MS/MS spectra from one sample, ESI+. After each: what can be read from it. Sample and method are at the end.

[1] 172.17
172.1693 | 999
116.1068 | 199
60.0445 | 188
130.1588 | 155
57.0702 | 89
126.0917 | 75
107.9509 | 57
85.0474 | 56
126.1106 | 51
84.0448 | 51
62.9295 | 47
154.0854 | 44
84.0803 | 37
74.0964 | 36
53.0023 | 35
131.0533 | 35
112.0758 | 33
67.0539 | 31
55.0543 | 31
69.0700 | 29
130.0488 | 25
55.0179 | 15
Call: Small ions: 130.1588 C8H20N+, 116.1068 C6H14NO+, 74.0964 C4H12N+, 69.0700 C5H9+, 60.0445 C2H6NO+, 57.0702 C4H9+, 55.0543 C4H7+. RT 4.5 min.

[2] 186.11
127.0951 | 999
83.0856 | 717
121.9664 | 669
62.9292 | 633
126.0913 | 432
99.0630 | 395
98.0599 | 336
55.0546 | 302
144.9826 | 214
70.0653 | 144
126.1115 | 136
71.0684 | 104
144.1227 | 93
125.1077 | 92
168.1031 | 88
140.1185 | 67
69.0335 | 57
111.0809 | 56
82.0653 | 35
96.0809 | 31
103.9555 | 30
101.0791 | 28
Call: Small ions: 140.1185 C7H14N3+. RT 4.5 min.

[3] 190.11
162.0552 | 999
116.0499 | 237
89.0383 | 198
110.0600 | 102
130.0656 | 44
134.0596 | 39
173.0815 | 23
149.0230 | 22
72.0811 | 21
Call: Small ions: 116.0499 C8H6N+. RT 4.5 min.

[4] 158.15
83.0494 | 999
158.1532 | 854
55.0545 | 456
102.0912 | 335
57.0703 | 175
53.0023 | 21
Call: No annotation. RT 4.5 min.

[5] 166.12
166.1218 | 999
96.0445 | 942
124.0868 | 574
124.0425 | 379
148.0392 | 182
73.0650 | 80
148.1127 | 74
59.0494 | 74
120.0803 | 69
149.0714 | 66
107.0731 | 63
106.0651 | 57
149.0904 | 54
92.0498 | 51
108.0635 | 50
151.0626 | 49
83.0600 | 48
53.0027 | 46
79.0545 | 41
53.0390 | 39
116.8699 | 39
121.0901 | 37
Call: Small ions: 124.0868 C6H10N3+, 106.0651 C7H8N+, 92.0498 C6H6N+, 73.0650 C4H9O+, 59.0494 C3H7O+. RT 4.5 min.

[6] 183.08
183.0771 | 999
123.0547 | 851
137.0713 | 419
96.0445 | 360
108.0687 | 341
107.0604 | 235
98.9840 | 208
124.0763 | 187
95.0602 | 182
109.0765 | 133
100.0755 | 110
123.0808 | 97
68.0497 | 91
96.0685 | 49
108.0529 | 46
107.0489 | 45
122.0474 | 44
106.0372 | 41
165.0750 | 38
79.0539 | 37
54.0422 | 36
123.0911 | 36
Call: Not annotated. RT 4.5 min.

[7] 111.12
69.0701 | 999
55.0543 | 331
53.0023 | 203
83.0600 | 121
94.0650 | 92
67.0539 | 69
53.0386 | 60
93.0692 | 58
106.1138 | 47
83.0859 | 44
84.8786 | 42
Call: No confident match or formula. RT 4.6 min.

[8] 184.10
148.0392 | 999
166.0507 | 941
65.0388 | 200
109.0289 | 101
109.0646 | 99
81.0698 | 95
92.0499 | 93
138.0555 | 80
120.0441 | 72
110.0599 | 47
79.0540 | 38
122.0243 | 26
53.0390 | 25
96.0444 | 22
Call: No confident match or formula. RT 4.6 min.

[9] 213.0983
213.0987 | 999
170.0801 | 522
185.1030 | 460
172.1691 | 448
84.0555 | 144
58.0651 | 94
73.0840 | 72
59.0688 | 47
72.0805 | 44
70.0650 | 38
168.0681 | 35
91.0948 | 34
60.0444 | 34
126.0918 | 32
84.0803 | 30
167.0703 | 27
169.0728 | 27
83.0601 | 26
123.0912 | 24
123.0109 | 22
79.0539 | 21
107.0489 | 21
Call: Small ions: 167.0703 C9H11O3+, 84.0803 C5H10N+, 84.0555 C3H6N3+, 83.0601 C4H7N2+, 72.0805 C4H10N+, 70.0650 C4H8N+, 60.0444 C2H6NO+, 58.0651 C3H8N+. RT 4.6 min.

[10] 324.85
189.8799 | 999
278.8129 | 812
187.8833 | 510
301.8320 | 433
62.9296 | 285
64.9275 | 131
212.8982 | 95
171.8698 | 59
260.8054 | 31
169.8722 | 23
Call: Likely inorganic or metal-containing ion. RT 4.6 min.

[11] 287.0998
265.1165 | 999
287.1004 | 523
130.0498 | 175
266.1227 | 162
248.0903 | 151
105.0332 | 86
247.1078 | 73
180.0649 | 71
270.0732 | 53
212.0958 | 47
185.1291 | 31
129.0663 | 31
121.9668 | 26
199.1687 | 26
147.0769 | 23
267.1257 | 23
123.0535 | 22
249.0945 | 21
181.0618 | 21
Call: Small ions: 130.0498 C5H8NO3+, 105.0332 C7H5O+. RT 4.6 min.

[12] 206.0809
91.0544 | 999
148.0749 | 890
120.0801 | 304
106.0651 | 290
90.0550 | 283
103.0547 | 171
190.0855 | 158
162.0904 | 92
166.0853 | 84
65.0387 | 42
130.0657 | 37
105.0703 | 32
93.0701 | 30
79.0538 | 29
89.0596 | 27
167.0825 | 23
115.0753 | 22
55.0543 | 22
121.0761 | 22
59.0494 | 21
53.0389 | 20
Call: Small ions: 106.0651 C7H8N+, 91.0544 C7H7+. RT 4.6 min.

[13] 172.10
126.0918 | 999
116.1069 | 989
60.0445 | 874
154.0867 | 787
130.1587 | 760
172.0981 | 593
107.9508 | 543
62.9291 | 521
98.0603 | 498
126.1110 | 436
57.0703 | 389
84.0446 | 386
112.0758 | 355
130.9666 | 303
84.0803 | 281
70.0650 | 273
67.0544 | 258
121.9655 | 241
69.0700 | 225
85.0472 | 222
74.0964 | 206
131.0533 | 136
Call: Not annotated. RT 4.6 min.

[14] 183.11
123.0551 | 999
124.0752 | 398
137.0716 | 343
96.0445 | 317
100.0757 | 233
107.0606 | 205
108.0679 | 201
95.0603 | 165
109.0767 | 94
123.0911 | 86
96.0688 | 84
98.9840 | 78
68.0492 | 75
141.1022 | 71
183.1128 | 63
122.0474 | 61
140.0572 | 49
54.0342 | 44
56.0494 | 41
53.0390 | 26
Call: Small ions: 141.1022 C7H13N2O+, 123.0551 C6H7N2O+, 107.0606 C6H7N2+, 100.0757 C5H10NO+. RT 4.6 min.

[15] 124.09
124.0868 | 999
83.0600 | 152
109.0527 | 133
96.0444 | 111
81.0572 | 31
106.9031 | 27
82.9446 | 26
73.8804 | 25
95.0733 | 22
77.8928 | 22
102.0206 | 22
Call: No annotation. RT 4.6 min.

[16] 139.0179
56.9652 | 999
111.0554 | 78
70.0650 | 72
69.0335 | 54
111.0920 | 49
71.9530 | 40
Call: Likely inorganic or metal-containing ion. RT 4.7 min.

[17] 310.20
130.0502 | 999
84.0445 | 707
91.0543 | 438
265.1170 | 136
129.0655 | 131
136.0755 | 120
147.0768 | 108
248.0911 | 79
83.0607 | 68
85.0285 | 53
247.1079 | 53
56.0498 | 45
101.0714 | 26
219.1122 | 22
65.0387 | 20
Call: Small ions: 136.0755 C8H10NO+, 130.0502 C5H8NO3+, 91.0543 C7H7+, 85.0285 C4H5O2+, 84.0445 C4H6NO+, 83.0607 C4H7N2+. RT 4.7 min.

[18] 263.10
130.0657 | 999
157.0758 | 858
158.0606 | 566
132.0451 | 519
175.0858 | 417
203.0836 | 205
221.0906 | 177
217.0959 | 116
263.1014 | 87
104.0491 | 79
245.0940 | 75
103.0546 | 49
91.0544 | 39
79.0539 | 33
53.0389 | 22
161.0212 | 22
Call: Small ions: 104.0491 C7H6N+. RT 4.7 min.

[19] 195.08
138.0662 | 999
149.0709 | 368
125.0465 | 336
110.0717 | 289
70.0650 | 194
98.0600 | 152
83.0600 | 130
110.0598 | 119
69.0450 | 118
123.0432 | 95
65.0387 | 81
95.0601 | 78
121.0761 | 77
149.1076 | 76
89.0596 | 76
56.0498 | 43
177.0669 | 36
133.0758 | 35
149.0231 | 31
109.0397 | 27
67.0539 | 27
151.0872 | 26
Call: Small ions: 89.0596 C4H9O2+, 70.0650 C4H8N+, 65.0387 C5H5+. RT 4.7 min.

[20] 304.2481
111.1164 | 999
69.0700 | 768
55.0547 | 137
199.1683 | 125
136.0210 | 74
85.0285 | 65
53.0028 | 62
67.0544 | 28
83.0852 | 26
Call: Small ions: 111.1164 C8H15+, 85.0285 C4H5O2+, 69.0700 C5H9+. RT 4.7 min.

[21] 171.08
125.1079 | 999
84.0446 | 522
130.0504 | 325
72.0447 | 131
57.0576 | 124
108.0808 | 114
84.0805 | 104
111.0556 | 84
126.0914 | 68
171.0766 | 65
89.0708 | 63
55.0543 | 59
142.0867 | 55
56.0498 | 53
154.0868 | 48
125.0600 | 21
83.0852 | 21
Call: Small ions: 108.0808 C7H10N+, 55.0543 C4H7+. RT 4.7 min.

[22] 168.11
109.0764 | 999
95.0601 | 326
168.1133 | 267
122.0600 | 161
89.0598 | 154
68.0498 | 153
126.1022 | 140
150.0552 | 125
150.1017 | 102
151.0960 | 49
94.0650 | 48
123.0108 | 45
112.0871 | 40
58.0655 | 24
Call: Small ions: 126.1022 C6H12N3+. RT 4.7 min.

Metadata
Organism or sample type: Homo sapiens
Acquired on: Q Exactive
Method: pHILIC, Q Exactive, positive mode MS/MS
Clinical group: resistant hypertension patients
Extract: chloroform/methanol/water (1:3:1)
Material: urine
Smoking: ExSmoker
Project: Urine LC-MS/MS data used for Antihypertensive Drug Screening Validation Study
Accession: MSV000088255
